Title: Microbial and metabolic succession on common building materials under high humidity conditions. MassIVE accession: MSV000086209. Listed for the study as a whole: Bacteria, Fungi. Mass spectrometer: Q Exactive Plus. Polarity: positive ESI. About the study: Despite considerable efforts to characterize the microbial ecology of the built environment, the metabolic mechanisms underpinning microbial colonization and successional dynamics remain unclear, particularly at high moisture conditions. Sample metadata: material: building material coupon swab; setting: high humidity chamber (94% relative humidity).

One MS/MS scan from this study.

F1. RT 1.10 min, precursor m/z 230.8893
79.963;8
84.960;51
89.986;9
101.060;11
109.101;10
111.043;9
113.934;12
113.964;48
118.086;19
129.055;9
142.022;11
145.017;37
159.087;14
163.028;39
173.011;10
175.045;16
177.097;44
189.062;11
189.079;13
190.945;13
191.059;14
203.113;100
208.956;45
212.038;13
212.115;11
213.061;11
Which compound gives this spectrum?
Formula: undetermined. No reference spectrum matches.
